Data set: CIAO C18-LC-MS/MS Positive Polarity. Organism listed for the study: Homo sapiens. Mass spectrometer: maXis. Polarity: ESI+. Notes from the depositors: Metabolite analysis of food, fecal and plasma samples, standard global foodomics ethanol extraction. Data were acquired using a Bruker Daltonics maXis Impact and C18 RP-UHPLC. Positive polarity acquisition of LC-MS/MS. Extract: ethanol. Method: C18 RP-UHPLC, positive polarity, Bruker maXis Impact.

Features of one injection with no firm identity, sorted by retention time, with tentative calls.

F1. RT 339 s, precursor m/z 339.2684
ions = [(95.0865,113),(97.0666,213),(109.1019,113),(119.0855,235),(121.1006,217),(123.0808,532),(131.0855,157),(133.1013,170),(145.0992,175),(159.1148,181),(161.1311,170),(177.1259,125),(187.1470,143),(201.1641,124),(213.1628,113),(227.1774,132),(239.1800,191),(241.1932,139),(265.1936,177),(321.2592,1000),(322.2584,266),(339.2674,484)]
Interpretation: Best ion formula, uncertain: C24H35O+.

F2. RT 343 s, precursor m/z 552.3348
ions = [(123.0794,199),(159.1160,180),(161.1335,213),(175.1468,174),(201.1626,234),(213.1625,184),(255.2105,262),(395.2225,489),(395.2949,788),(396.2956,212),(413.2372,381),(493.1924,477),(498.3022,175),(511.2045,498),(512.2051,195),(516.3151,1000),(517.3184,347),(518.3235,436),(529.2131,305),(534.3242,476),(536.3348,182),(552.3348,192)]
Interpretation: Losses from the precursor: H2O to 534.3242, 2 H2O to 516.3151.

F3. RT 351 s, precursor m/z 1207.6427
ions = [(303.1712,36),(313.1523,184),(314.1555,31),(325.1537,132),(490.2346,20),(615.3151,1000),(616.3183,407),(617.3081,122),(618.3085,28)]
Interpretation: The ion is C66H88N8NaO12+. Much of the strong signal is not assigned to this ion.

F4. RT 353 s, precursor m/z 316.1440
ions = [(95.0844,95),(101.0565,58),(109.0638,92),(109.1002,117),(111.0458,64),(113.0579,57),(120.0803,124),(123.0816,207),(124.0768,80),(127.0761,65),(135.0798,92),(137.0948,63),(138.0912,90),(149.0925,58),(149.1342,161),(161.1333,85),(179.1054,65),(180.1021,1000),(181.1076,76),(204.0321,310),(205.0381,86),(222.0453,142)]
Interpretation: Small ions: 149.0925 C5H13N2O3+, 138.0912 C8H12NO+.

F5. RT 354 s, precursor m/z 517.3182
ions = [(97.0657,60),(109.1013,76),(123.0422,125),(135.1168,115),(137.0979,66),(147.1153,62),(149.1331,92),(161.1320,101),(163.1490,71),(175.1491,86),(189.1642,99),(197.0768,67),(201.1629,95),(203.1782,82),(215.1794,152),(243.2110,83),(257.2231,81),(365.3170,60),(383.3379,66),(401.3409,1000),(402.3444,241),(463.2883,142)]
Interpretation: Ion C27H49O7S+, likely [M+H]+ of C27H48O7S; structure open.

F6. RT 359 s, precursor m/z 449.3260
ions = [(95.0872,86),(113.0968,82,"C7H13O+"),(119.0854,73,"C9H11+"),(121.1020,86),(145.1006,145,"C11H13+"),(147.1183,155),(159.1166,177,"C12H15+"),(161.1333,161,"C12H17+"),(171.1174,125,"C13H15+"),(173.1335,78,"C13H17+"),(175.1442,69),(199.1469,102),(213.1647,180,"C16H21+"),(227.1778,132),(241.1986,71),(255.2111,118,"C19H27+ loss of C8H18O5"),(305.2140,93),(367.2984,153),(368.3012,80),(413.3048,1000,"C27H41O3+ loss of 2 H2O"),(414.3055,318),(415.3103,98)]
Interpretation: Likely CC(CCCC(CO)C(=O)O)C1CCC2C3C(O)CC4CC(O)CCC4(C)C3CC(O)C12C or a close isomer (C27H46O6, [M+H-H2O]+). Likely class: Steroids and steroid derivatives.

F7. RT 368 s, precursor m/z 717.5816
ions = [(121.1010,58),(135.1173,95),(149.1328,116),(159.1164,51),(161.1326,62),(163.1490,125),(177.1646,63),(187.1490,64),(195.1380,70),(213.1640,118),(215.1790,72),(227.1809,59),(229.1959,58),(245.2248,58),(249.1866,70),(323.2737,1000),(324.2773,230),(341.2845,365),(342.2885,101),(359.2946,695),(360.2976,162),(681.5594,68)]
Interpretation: Possibly a dimer of the ion at 359.2946. Small ions: 161.1326 C12H17+, 149.1328 C11H17+, 135.1173 C10H15+.

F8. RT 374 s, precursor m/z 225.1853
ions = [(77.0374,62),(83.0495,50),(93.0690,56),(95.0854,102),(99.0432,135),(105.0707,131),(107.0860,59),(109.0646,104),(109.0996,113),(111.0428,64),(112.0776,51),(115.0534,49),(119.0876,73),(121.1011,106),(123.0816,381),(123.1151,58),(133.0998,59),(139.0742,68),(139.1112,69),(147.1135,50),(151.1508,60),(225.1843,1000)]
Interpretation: Small ions: 109.0646 C7H9O+, 107.0860 C8H11+, 95.0854 C7H11+, 83.0495 C5H7O+.

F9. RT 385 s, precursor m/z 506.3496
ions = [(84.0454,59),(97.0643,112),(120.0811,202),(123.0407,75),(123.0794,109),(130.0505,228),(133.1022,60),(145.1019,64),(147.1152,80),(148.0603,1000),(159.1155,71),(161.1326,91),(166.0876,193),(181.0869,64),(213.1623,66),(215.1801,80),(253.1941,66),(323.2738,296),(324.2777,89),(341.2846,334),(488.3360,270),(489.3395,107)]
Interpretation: Small ions: 161.1326 C12H17+, 148.0603 C5H10NO4+, 120.0811 C8H10N+.

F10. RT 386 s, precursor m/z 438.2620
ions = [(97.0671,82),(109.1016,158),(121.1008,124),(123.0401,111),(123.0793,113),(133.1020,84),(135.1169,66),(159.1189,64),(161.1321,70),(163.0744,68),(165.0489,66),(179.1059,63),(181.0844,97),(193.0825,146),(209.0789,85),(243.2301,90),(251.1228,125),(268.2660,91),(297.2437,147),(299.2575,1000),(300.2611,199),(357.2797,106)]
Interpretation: Losses from the precursor: C2H8NO4P to 297.2437. Small ions: 135.1169 C10H15+, 109.1016 C8H13+.

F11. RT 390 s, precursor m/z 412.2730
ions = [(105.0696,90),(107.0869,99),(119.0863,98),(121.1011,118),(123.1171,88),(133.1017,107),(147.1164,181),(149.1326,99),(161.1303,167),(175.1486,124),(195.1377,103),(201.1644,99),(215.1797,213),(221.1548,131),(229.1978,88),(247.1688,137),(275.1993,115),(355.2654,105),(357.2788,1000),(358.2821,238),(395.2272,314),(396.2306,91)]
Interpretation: Small ions: 149.1326 C11H17+, 133.1017 C10H13+, 123.1171 C9H15+, 105.0696 C8H9+.

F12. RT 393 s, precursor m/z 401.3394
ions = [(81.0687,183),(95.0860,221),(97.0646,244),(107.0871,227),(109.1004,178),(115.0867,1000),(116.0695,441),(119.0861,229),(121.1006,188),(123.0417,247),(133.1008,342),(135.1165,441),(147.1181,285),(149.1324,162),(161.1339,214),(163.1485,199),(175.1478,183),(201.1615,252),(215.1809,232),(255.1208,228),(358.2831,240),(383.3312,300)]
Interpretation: Small ions: 163.1485 C12H19+, 149.1324 C11H17+, 135.1165 C10H15+, 115.0867 C5H11N2O+, 97.0646 C6H9O+, 95.0860 C7H11+.

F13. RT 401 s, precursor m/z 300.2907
ions = [(81.0706,211,"C6H9+"),(95.0852,175,"C7H11+"),(96.0888,72),(97.0645,97,"C6H9O+"),(101.0593,70,"C5H9O2+ loss of C13H29N"),(105.0704,84,"C8H9+ loss of C10H29NO2"),(107.0862,99,"C8H11+ loss of C10H27NO2"),(109.0646,124,"C7H9O+ loss of C11H29NO"),(109.1012,150,"C8H13+ loss of C10H25NO2"),(119.0849,84,"C9H11+ loss of C9H27NO2"),(121.0999,158),(123.0809,242),(123.1160,93,"C9H15+ loss of C9H23NO2"),(139.0049,116),(139.0770,131),(149.0967,89),(151.0748,111),(161.0963,79),(252.2684,380,"C17H34N+ loss of CH4O2"),(264.2704,293),(282.2800,1000,"C18H36NO+ loss of H2O"),(283.2812,192)]
Interpretation: Best ion formula, uncertain: C18H38NO2+. A better scan would help confirm this.

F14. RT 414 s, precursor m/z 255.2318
ions = [(69.0716,230),(79.0536,173,"C6H7+ loss of C10H24O2"),(81.0712,300),(83.0492,133,"C5H7O+ loss of C11H24O"),(83.0847,176,"C6H11+ loss of C10H20O2"),(93.0701,322,"C7H9+ loss of C9H22O2"),(95.0856,492,"C7H11+ loss of C9H20O2"),(97.0654,627,"C6H9O+ loss of C10H22O"),(97.1010,332,"C7H13+ loss of C9H18O2"),(105.0697,256,"C8H9+ loss of C8H22O2"),(107.0852,490,"C8H11+ loss of C8H20O2"),(109.1022,159,"C8H13+ loss of C8H18O2"),(111.0448,144),(111.0803,291,"C7H11O+ loss of C9H20O"),(119.0850,180,"C9H11+ loss of C7H20O2"),(121.1014,528),(123.0811,296),(125.0968,262,"C8H13O+ loss of C8H18O"),(135.1152,248),(137.0953,364,"C9H13O+ loss of C7H18O"),(149.1328,174),(253.2159,1000)]
Interpretation: The ion is C16H31O2+.

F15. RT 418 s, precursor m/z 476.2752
ions = [(95.0859,116,"C7H11+"),(97.0645,193,"C6H9O+"),(107.0862,91,"C8H11+"),(121.1026,108),(123.0423,297),(123.0795,277),(123.1183,85),(137.0581,191,"C6H10NaO2+"),(139.0062,93),(165.0531,104),(165.0917,317,"C10H13O2+"),(195.0021,149,"C3H9NaO6P+"),(197.0764,120),(237.1110,124),(255.1203,176),(267.1199,107),(308.2930,92,"C18H39NNaO+ loss of C3H5O6P"),(313.2725,360),(339.2923,102),(415.2155,113),(433.2341,1000,"C19H39NaO7P+ loss of C2H5N"),(434.2352,259)]
Interpretation: Tentatively the lipid LPE 16:0 (C21H44NO7P, [M+Na]+).

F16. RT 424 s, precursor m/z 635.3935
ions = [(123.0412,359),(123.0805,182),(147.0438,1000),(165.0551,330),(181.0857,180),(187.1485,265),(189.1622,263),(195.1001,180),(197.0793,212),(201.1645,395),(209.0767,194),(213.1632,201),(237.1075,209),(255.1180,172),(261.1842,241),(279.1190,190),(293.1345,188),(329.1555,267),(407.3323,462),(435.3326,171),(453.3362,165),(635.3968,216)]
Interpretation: Unassigned.

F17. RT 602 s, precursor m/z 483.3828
ions = [(95.0871,84),(109.1008,116,"C8H13+"),(123.0409,173),(123.0808,130),(123.1167,79,"C9H15+"),(124.0864,81),(133.1008,149,"C10H13+"),(135.1159,84),(147.1165,159,"C11H15+"),(149.1318,79,"C11H17+"),(179.0674,75),(181.0842,87),(189.1635,328,"C14H21+"),(195.0991,80),(223.0945,85),(237.1095,89),(255.1208,88),(277.1800,805,"C17H25O3+"),(278.1854,133),(287.2397,146),(423.3619,90,"C30H47O+ loss of C2H4O2"),(483.3829,1000,"precursor")]
Interpretation: Best ion formula, uncertain: C32H51O3+. Likely class: Prenol lipids.
Structure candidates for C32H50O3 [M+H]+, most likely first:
  3-Acetylbetulinaldehyde, C=C(C)C1CCC2(C=O)CCC3(C)C(CCC4C5(C)CCC(OC(C)=O)C(C)(C)C5CCC43C)C12: 15%
  CC(=O)OC1CCC2(C)C(CCC3(C)C2C(=O)C=C2C4CC(C)(C)CCC4(C)CCC23C)C1(C)C: 3%
  other: 82%
